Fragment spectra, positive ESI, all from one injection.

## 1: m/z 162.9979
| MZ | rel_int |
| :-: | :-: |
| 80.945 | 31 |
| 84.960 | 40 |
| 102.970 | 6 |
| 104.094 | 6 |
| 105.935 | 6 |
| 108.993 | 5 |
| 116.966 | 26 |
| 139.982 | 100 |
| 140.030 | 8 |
Reads as inorganic or metal-containing ion. Retention 9.5 min.

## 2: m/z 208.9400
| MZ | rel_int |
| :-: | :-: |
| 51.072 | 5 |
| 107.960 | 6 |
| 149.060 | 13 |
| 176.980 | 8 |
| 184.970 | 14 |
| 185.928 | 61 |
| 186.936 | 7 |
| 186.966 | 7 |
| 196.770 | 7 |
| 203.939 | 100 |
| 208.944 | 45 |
Reads as inorganic or metal-containing ion. Retention 8.2 min.

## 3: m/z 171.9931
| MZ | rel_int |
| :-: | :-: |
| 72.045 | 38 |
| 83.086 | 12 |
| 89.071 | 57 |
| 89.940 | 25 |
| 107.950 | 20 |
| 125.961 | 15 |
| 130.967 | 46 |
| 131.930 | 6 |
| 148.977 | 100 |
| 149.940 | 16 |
Reads as inorganic or metal-containing ion. Retention 8.7 min.

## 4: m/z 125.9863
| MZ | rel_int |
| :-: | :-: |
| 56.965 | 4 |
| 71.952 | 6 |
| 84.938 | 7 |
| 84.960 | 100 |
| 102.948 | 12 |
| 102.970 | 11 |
Reads as inorganic or metal-containing ion. Retention 8.6 min.

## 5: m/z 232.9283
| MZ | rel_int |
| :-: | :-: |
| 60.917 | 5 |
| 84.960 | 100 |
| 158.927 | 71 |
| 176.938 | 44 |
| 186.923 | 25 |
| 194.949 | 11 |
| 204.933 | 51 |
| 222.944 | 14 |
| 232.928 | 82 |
Reads as inorganic or metal-containing ion. Retention 9.6 min.

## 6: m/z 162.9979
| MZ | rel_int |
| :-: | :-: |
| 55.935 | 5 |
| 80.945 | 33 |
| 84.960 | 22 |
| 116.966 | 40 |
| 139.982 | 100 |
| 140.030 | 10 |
Reads as inorganic or metal-containing ion. Retention 8.0 min.

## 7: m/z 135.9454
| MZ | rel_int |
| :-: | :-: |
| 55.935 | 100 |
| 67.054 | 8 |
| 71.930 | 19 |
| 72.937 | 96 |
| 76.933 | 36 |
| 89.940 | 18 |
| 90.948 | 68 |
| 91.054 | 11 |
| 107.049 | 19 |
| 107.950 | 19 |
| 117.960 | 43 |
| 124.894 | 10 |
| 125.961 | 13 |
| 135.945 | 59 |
Reads as inorganic or metal-containing ion. Retention 8.4 min.

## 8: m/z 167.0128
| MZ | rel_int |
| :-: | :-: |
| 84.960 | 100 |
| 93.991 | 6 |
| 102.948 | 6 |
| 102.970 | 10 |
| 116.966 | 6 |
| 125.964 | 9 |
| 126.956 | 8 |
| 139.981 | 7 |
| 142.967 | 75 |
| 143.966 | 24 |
Reads as inorganic or metal-containing ion. Retention 8.3 min.

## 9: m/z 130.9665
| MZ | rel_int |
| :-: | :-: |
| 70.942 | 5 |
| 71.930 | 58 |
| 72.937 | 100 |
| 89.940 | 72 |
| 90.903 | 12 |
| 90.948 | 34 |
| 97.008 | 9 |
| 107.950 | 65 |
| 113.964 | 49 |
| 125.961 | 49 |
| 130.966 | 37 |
Reads as inorganic or metal-containing ion. Retention 8.0 min.

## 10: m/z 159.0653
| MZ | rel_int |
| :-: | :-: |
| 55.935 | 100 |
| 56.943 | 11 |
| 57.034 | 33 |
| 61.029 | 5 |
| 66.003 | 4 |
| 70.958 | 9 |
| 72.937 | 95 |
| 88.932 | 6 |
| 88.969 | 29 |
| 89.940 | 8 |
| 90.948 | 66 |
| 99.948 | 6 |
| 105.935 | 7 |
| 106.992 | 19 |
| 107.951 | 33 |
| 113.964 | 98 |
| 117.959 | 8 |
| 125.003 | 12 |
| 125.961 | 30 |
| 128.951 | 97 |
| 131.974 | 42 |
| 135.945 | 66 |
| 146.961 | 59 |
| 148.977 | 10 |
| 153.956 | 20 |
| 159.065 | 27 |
Best ion formula, uncertain: C7H11O4+. The call may need more than this one scan. Much of the strong signal is not assigned to this ion. Retention 9.1 min.

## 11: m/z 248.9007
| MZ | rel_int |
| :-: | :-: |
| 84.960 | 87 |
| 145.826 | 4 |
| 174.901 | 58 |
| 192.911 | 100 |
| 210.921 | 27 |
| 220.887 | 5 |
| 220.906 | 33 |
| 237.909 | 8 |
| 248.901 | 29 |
Reads as inorganic or metal-containing ion. Retention 8.6 min.

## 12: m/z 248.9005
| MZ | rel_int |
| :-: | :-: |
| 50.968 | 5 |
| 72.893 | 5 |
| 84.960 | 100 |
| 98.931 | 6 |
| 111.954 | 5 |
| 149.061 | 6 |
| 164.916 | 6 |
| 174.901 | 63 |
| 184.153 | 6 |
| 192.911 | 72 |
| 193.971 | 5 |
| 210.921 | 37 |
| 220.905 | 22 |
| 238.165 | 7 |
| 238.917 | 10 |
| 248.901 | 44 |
Reads as inorganic or metal-containing ion. Retention 9.1 min.

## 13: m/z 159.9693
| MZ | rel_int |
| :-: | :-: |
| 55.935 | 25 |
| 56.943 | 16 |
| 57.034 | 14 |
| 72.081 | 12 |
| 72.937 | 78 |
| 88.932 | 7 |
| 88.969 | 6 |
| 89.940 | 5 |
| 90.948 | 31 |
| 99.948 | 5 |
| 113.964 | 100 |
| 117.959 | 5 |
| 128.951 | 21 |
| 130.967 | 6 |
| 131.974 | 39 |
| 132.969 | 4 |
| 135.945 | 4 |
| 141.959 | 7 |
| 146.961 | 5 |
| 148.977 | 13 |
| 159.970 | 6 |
Reads as inorganic or metal-containing ion. Retention 8.5 min.

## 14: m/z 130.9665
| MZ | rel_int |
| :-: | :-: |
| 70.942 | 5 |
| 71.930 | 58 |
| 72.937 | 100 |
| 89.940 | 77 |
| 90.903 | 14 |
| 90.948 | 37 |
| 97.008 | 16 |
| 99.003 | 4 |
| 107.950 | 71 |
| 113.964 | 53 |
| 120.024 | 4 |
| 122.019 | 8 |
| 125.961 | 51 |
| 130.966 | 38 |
Reads as iron adduct ion (FeC2H5NO2+). Retention 9.5 min.

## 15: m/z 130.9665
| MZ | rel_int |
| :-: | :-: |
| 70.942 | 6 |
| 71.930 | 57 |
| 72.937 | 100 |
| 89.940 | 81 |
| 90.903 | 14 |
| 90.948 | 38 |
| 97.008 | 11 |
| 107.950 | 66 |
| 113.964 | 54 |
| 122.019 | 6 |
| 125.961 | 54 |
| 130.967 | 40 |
Reads as inorganic or metal-containing ion. Retention 8.5 min.

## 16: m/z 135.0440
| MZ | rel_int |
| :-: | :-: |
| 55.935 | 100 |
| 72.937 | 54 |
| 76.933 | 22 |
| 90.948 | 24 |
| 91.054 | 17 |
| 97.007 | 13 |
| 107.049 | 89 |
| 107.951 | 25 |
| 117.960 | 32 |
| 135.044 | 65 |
Best ion formula, uncertain: C8H7O2+. Much of the strong signal is not assigned to this ion. Retention 9.8 min.

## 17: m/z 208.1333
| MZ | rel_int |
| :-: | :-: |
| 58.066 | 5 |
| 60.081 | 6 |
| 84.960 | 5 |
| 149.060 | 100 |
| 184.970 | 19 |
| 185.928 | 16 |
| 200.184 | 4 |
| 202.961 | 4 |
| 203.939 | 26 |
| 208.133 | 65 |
Best ion formula, uncertain: C12H18NO2+. Retention 9.8 min.
Assigned peaks: 58.066 = C3H8N+ | 60.081 = C3H10N+ | 149.060 = C9H9O2+ | 208.133 = C12H18NO2+ (precursor)
Ranked candidates for C12H18NO2 [M]+: 10% Benzoylcholine, C[N+](C)(C)CCOC(=O)c1ccccc1 | 90% not listed

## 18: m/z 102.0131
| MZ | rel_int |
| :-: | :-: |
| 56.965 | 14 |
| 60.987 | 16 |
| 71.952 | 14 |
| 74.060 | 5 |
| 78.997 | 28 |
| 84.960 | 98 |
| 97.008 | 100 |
Reads as inorganic or metal-containing ion. Retention 8.5 min.

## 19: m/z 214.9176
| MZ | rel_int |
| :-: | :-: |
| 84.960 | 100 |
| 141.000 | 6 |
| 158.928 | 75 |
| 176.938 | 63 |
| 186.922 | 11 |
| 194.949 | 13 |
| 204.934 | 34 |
Reads as inorganic or metal-containing ion. Retention 9.4 min.

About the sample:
Mass spectrometer: Q Exactive
Sample metadata: run type: blank
Project: ABX 3D Mouse Plates 22-28
